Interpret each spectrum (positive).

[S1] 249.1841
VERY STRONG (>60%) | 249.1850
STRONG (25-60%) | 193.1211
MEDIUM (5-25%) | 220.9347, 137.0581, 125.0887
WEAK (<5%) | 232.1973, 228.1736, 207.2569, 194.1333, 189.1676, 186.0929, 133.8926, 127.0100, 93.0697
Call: Tentative composition C16H25O2+. Retention time: 5.9 min.
Peak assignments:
93.0697 C7H9+
137.0581 C8H9O2+
193.1211 C12H17O2+
249.1850 C16H25O2+ precursor
Possible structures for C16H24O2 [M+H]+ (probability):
3',5'-Bis(tert-butyl)-4'-hydroxyacetophenone, CC(=O)c1cc(C(C)(C)C)c(O)c(C(C)(C)C)c1 0.16
2-(3-methylbut-2-enyl)-4-pentylbenzene-1,3-diol, CCCCCc1ccc(O)c(CC=C(C)C)c1O 0.05
5-tert-butyl-2,2,7-trimethyl-3,4-dihydrochromen-6-ol, Cc1cc2c(c(C(C)(C)C)c1O)CCC(C)(C)O2 0.04
something else 0.75

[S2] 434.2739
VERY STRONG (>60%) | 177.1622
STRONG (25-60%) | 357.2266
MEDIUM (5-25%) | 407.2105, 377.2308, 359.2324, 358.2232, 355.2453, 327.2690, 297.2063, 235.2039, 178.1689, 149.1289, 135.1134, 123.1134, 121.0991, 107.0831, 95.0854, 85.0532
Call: Ion C21H40NO8+, likely [M+NH4]+ of C21H36O8; structure open. This scan alone may not settle the call. Retention time: 5.9 min.
Peak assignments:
95.0854 C7H11+
177.1622 C13H21+
235.2039 C16H27O+
355.2453 C20H35O5+
357.2266 C19H33O6+

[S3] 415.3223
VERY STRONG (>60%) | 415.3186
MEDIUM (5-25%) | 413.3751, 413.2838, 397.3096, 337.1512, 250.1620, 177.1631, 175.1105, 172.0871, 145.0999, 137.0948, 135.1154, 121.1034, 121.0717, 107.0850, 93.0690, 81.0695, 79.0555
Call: Tentative composition C27H43O3+. This scan alone may not settle the call. Retention time: 5.9 min.

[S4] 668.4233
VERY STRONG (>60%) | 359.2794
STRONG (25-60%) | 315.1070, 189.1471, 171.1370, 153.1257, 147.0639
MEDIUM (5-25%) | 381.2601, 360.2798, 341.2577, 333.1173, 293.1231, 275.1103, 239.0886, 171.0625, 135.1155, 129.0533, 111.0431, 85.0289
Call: Tentative composition C32H62NO13+. This scan alone may not settle the call. Retention time: 5.9 min.
Peak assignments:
85.0289 C4H5O2+
111.0431 C6H7O2+
129.0533 C6H9O3+
135.1155 C10H15+
147.0639 C6H11O4+
153.1257 C10H17O+
171.1370 C10H19O2+
189.1471 C10H21O3+
239.0886 C12H15O5+
275.1103 C12H19O7+
293.1231 C12H21O8+
315.1070 C14H19O8+
333.1173 C14H21O9+

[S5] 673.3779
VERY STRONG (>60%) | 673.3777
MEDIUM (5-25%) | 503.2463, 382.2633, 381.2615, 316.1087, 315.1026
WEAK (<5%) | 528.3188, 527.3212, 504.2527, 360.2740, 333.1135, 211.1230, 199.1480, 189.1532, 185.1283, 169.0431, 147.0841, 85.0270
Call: [M+Na]+ of C32H58O13; a weak lead is Rha-Rha-C10-C10, CCCCCCCC(CC(=O)O)OC(=O)CC(CCCCCCC)OC1OC(C)C(O)C(O)C1OC1OC(C)C(O)C(O)C1O or something close to it. Retention time: 5.9 min.
Peak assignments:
85.0270 C4H5O2+
199.1480 C15H19+
315.1026 C12H20NaO8+
333.1135 C12H22NaO9+
527.3212 C28H47O9+
673.3777 C32H58NaO13+ precursor
Possible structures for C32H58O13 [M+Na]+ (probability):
Rha-Rha-C10-C10, CCCCCCCC(CC(=O)O)OC(=O)CC(CCCCCCC)OC1OC(C)C(O)C(O)C1OC1OC(C)C(O)C(O)C1O 0.62
CCCCCCCC(CC(=O)O)OC(=O)CC(CCCCCCC)OC1OC(C)C(O)C(OC2OC(C)C(O)C(O)C2O)C1O 0.06
CCCCCCCC(CC(=O)O)OC(=O)CC(CCCCCCC)OC1(OC2OC(C)C(O)C(O)C2O)COC(C)C(O)C1O 0.05
CCCCCC(C)C(CC(=O)O)OC(=O)CC(OC1OC(C)C(O)C(O)C1OC1OC(C)C(O)C(O)C1O)C(C)CCCCC 0.04
something else 0.23

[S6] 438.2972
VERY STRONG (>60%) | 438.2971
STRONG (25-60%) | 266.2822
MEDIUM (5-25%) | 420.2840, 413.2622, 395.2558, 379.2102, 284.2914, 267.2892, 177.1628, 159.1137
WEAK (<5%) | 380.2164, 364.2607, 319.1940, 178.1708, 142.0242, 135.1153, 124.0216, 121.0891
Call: Probably LPE O-16:1, C21H44NO6P, as [M+H]+. Retention time: 5.9 min.
Peak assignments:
135.1153 C10H15+
177.1628 C13H21+
266.2822 C18H36N+
284.2914 C18H38NO+
364.2607 C18H39NO4P+
395.2558 C19H40O6P+
420.2840 C21H43NO5P+
438.2971 C21H45NO6P+ precursor

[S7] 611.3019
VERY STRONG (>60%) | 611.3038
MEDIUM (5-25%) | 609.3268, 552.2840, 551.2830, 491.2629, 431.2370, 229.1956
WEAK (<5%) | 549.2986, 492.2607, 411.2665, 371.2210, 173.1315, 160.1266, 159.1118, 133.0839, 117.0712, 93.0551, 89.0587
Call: Tentative composition C29H48NaO12+. This scan alone may not settle the call. Retention time: 6.0 min.
Peak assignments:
89.0587 C4H9O2+
93.0551 C3H9O3+
173.1315 C13H17+
431.2370 C23H36NaO6+
491.2629 C27H39O8+
549.2986 C28H46NaO9+
611.3038 C29H48NaO12+ precursor

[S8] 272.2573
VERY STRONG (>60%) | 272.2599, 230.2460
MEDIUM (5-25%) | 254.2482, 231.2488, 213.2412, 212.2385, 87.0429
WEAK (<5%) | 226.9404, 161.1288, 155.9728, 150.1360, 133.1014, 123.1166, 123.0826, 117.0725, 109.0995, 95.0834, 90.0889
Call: Neutral losses: C2H2O to 230.2460. Candidate ion formulas, none certain: C16H34NO2+, score 0.84. If right, neutral C16H33NO2, [M+H]+. Under C16H34NO2+: peaks explained: 230.2460 C14H32NO+, 87.0429 C4H7O2+. Retention time: 6.0 min.

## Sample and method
Organism: Homo sapiens
Mass spectrometer: maXis impact HD
Preparation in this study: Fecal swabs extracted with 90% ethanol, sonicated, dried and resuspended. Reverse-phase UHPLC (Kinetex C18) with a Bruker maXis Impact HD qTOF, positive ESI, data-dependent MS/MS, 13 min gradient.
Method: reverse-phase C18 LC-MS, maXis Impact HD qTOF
Extract: 90% ethanol-water
Material: stool (fecal swab)
Title: American Gut Phase 1 - Metabolomics
